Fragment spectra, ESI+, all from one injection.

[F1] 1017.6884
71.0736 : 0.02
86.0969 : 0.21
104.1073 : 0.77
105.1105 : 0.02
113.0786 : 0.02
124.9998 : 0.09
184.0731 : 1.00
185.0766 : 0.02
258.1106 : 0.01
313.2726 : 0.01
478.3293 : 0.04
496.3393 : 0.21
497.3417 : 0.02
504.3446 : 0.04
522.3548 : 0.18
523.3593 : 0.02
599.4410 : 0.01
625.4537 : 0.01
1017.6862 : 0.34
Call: Low-mass fragments fit 104.1073 C5H14NO+, 86.0969 C5H12N+. Possible markers: 104.1073 (choline). No confident formula. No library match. Elutes at 239 s.

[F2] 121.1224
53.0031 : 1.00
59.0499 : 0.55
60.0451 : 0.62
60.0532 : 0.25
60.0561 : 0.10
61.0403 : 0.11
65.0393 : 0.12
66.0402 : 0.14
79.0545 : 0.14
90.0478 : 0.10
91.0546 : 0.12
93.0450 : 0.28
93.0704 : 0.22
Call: No confident formula. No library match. Elutes at 238 s.

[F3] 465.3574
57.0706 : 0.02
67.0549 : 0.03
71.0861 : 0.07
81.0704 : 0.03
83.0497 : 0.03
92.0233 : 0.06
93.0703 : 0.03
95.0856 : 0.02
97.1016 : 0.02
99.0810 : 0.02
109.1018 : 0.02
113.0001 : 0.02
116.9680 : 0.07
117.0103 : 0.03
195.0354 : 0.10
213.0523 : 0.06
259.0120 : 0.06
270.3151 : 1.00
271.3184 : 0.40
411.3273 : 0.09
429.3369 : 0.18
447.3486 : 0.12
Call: Neutral losses: H2O to 447.3486, 2 H2O to 429.3369. Best ion formula, uncertain: C28H49O5+. A better scan would help confirm this. Elutes at 241 s.

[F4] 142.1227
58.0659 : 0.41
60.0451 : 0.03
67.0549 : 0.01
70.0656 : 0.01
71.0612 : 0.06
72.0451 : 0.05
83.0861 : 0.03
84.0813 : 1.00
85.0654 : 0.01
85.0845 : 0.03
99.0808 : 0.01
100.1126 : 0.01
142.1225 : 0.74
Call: Main product ions: 84.0813 C5H10N+, 58.0659 C3H8N+. Likely formula C8H15NO ([M+H]+, ion C8H16NO+). Confidence 0.72. Elutes at 240 s.

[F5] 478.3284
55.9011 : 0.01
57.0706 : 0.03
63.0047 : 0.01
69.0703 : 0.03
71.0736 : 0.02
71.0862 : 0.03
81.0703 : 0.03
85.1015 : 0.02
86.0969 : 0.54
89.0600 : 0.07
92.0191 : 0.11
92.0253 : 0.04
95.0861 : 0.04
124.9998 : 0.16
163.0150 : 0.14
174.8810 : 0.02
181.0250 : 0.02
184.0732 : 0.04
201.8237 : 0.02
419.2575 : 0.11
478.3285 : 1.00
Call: Fragments: 124.9998 C2H6O4P+, 86.0969 C5H12N+. Probably LPC 16:0, C24H50NO7P, as [M+H-H2O]+. Confidence 0.79. Elutes at 240 s.

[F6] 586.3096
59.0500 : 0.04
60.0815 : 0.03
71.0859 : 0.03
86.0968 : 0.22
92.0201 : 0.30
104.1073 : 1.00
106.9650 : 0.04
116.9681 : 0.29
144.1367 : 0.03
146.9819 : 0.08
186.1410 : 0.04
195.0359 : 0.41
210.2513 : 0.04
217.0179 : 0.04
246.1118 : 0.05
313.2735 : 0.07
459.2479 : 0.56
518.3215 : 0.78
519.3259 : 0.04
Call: Low-mass fragments fit 104.1073 C5H14NO+, 86.0968 C5H12N+. Possible markers: 104.1073 (choline), 86.0968 (leucine or isoleucine immonium). No confident formula. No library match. Elutes at 241 s.

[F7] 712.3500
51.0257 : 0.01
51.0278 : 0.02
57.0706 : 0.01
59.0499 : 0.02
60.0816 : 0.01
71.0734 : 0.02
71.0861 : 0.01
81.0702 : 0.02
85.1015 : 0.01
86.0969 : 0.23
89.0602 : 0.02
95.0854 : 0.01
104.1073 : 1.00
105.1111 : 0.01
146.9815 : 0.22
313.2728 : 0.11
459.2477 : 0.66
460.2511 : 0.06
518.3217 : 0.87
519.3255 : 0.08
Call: Low-mass fragments fit 104.1073 C5H14NO+, 86.0969 C5H12N+. Possible markers: 104.1073 (choline), 86.0969 (leucine or isoleucine immonium). No confident formula. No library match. Elutes at 239 s.

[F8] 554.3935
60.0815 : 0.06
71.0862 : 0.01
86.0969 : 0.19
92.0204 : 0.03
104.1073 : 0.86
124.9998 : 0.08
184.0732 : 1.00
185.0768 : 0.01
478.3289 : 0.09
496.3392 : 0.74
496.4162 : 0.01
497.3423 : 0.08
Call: Assigned ions: 478.3289 C24H49NO6P+, 104.1073 C5H14NO+, 86.0969 C5H12N+. Likely formula C26H53N2O7P ([M+NH4]+, ion C26H57N3O7P+). Confidence 0.72. Elutes at 237 s.

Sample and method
Source: Homo sapiens
Instrument: Q-Exactive MS
Study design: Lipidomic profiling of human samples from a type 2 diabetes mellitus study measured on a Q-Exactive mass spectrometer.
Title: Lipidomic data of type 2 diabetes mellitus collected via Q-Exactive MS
